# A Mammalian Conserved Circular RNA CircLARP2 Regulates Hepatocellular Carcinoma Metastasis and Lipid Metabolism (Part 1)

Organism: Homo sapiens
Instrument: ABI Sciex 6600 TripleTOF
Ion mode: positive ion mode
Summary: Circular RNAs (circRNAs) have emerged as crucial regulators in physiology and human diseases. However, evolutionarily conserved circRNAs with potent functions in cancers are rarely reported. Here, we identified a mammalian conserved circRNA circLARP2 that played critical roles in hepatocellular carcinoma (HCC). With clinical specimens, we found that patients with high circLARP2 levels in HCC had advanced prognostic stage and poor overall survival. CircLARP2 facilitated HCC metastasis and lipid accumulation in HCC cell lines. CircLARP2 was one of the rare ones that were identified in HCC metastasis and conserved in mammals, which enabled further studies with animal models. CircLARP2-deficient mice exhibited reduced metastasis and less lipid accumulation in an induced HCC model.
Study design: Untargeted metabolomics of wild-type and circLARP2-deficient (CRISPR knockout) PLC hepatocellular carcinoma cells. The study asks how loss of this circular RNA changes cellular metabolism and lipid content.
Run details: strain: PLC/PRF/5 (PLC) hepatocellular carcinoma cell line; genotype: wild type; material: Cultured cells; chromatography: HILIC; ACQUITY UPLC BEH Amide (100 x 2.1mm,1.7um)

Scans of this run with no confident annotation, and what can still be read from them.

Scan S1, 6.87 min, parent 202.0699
{70.029, 50} C3H4NO+
{72.077, 50}
{156.065, 100} C7H10NO3+ loss of CH2O2
Annotation: Tentative composition C8H12NO5+.

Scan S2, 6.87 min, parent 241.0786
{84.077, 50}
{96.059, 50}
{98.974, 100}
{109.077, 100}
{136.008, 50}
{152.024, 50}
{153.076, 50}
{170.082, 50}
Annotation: Ion formula C8H14N2NaO5+; adduct and structure open. This ion alone may not settle the call.

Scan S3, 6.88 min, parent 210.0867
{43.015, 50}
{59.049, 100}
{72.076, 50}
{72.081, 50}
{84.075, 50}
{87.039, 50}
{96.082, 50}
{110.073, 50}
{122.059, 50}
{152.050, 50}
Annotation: Tentative composition C9H12N3O3+. This ion alone may not settle the call. Much of the strong signal is not assigned to this ion.

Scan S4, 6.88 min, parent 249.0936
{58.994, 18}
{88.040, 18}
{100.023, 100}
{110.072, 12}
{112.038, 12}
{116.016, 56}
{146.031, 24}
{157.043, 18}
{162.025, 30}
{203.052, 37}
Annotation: Neutral losses: C2H6O to 203.052. Low-mass fragments fit 88.040 C3H6NO2+. No confident formula. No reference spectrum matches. The spectrum may be mixed.

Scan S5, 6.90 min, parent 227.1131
{83.058, 9}
{93.039, 2}
{93.046, 6}
{95.064, 17}
{110.073, 100}
{111.054, 2}
{122.071, 21} C6H8N3+
{146.076, 3}
{156.081, 11}
{164.081, 5} C8H10N3O+ loss of CH5NO2
Annotation: C9H15N4O3+; most likely C9H14N4O3 as [M+H]+. No structure assigned. This scan alone may not settle the call.
Ranked candidates for C9H14N4O3 [M+H]+: Carnosine, NCCC(=O)NC(Cc1cnc[nH]1)C(=O)O (0.12); Alanylhistidine, CC(N)C(=O)NC(Cc1cnc[nH]1)C(=O)O (0.04); something else (0.84)

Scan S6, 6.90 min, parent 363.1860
{60.046, 34} C2H6NO+
{84.082, 85} C5H10N+
{129.099, 100}
{130.084, 44}
{147.116, 65} C11H15+
{177.022, 16}
{216.133, 28} C9H18N3O3+
{234.151, 57}
{327.163, 20}
{363.186, 19} C14H27N4O7+ (precursor)
Annotation: C14H27N4O7+; most likely C14H26N4O7 as [M+H]+. No structure assigned.

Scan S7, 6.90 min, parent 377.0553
{152.026, 6} C4H7N3NaS+
{167.044, 26} C7H7N2O3+
{199.019, 13}
{201.032, 26} C7H9N2O3S+
{230.984, 3}
{233.002, 47}
{256.996, 20}
{274.029, 20}
{320.034, 31}
{377.054, 100} C10H18N4NaO6S2+ (precursor)
Annotation: Tentatively Cys-Gly disulfide, NC(CSSCC(N)C(=O)NCC(=O)O)C(=O)NCC(=O)O or a related isomer (C10H18N4O6S2, [M+Na]+). This ion alone may not settle the call.

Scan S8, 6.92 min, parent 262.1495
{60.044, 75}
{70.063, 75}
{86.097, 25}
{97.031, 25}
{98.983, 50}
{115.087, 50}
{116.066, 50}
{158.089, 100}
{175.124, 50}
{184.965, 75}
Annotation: Low-mass fragments fit 115.087 C5H11N2O+, 86.097 C5H12N+, 60.044 C2H6NO+. Commonly read as 86.097 (leucine or isoleucine immonium), though other structures fit. No confident formula. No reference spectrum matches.
